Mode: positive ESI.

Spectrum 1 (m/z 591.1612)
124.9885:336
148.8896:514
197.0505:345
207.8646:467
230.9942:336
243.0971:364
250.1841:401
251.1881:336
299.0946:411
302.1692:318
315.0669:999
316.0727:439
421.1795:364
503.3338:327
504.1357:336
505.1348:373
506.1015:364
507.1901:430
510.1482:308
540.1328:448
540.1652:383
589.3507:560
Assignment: Ion formula C30H32KO10+; adduct and structure open. This ion alone may not settle the call. Observed at 4.8 min.

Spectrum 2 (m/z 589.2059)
103.0578:164 <C5H11S+>
128.9509:173
145.9869:186
146.0254:200
163.0514:331 <C8H7N2O2+>
164.0464:173 <C7H6N3O2+>
165.7972:232
166.0869:195 <C9H12NO2+>
230.8365:263
250.1729:154
265.0999:999
266.1062:372
266.1317:250
267.0670:173
293.0943:440
294.0930:204
349.1154:263
356.1942:150
369.9331:186
371.9033:200
406.1653:213
437.6544:168
Assignment: [M+H]+ of C31H32N4O6S; a weak lead is CSCCC(NC(=O)C(Cc1ccccc1)n1c(=O)[nH]c2ccccc2c1=O)C(=O)NC(Cc1ccccc1)C(=O)O or something close to it. Class: Carboxylic acids and derivatives. Estimated probability 0.62. Observed at 5.0 min.
Candidates for C31H32N4O6S [M+H]+, with the chance of each: CSCCC(NC(=O)C(Cc1ccccc1)NC(=O)C(Cc1ccccc1)n1c(=O)[nH]c2ccccc2c1=O)C(=O)O: 0.30; CSCCC(NC(=O)C(Cc1ccccc1)n1c(=O)[nH]c2ccccc2c1=O)C(=O)NC(Cc1ccccc1)C(=O)O: 0.19; something else: 0.51

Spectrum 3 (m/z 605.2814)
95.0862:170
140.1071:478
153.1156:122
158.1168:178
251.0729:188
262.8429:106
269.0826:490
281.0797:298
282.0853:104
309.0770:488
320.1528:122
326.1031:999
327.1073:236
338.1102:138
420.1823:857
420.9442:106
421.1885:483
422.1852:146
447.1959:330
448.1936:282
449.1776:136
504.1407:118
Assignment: Candidate ion formulas, none certain: C34H41N2O8+ (90% of fragment height). Observed at 4.8 min.

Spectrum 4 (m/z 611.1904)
173.0511:403
220.0472:519 <C11H7N3NaO+>
267.0160:346
283.1361:327
319.1999:346
333.0805:375
336.9234:307
345.9777:413
419.0793:403
419.1201:346
435.3068:538
436.4910:365
438.7768:423
448.1187:375
465.1283:999
467.4118:317
479.1672:336
537.3851:365
551.1144:307
583.9210:307
609.3447:375
611.1915:480 <C31H32N4NaO6S+ precursor>
Assignment: Likely formula C31H32N4O6S ([M+Na]+, ion C31H32N4NaO6S+). This ion alone may not settle the call. Estimated probability 0.70. Observed at 5.0 min.

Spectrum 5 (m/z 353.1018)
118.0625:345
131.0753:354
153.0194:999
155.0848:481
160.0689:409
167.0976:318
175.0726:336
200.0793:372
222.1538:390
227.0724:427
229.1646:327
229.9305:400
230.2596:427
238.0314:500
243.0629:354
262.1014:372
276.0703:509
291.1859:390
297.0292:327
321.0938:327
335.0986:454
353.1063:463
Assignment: [M+H]+ of C20H16O6; best candidate, uncertain: Semilicoisoflavone B, CC1(C)C=Cc2cc(-c3coc4cc(O)cc(O)c4c3=O)cc(O)c2O1. Much of the strong signal is not assigned to this ion. Observed at 5.1 min.

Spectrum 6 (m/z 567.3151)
156.9466:131
159.0380:106 <C3H8N2NaO4+>
161.1079:146 <C10H13N2+>
177.1087:179
237.2611:117 <C17H33+>
266.1346:142
278.0412:153
286.1338:168
305.1375:120
340.8060:106
340.8942:120
351.8505:150
370.2090:135 <C19H29N3NaO3+>
397.8853:109
401.8771:124
409.4009:153
439.0215:175
463.0660:109
467.2603:999
468.2658:445
469.1418:128
469.2536:175
Assignment: [M+Na]+ of C29H44N4O6; a weak lead is COc1ccccc1CNC(=O)C(NC(=O)C1CCN(C(=O)C2CCCN2C(=O)OC(C)(C)C)CC1)C(C)C or something close to it. Estimated probability 0.58. Observed at 4.7 min.
Candidates for C29H44N4O6 [M+Na]+, with the chance of each: COc1ccccc1CNC(=O)C(NC(=O)C1CCN(C(=O)C2CCCN2C(=O)OC(C)(C)C)CC1)C(C)C: 0.33; COc1ccc(CNC(=O)C(NC(=O)C2CCN(C(=O)C3CCCN3C(=O)OC(C)(C)C)CC2)C(C)C)cc1: 0.18; CCOc1ccc(NC(=O)C(NC(=O)C2CCN(C(=O)C3CCCN3C(=O)OC(C)(C)C)CC2)C(C)C)cc1: 0.05; something else: 0.44

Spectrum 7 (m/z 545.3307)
112.0757:475 <C6H10NO+>
113.0753:235
114.0892:224
121.0645:599 <C8H9O+>
183.1591:262 <C9H19N4+>
208.1342:214 <C12H18NO2+>
211.1424:999
217.7556:251
224.1099:203 <C15H14NO+>
227.0573:214
237.1531:224
269.3392:235
280.1907:310
308.1977:502 <C16H26N3O3+>
309.2084:214
348.2302:711
349.2252:379
350.2238:208 <C22H28N3O+>
389.2033:214
445.2866:721 <C24H37N4O4+>
446.2856:748 <C28H36N3O2+>
525.9751:289
Assignment: Likely COc1ccccc1CNC(=O)C(NC(=O)C1CCN(C(=O)C2CCCN2C(=O)OC(C)(C)C)CC1)C(C)C or a close isomer (C29H44N4O6, [M+H]+). Class: Carboxylic acids and derivatives. Estimated probability 0.82. Observed at 4.7 min.
Candidates for C29H44N4O6 [M+H]+, with the chance of each: COc1ccccc1CNC(=O)C(NC(=O)C1CCN(C(=O)C2CCCN2C(=O)OC(C)(C)C)CC1)C(C)C: 0.45; COc1ccc(CNC(=O)C(NC(=O)C2CCN(C(=O)C3CCCN3C(=O)OC(C)(C)C)CC2)C(C)C)cc1: 0.41; something else: 0.14

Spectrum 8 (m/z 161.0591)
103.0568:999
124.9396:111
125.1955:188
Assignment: Tentative composition C10H9O2+. Possibly formed in the source. Much of the strong signal is not assigned to this ion. Observed at 4.8 min.

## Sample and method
Acquired on: maXis
Preparation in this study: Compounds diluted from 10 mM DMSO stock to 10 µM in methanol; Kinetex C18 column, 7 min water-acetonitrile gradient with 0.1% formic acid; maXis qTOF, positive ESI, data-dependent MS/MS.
Sample: run type: standard; material: natural product library compound MLS001142796; method: Bruker maXis qTOF, positive ESI, C18 reversed phase LC-MS/MS
Project: NIH Natural Products Library
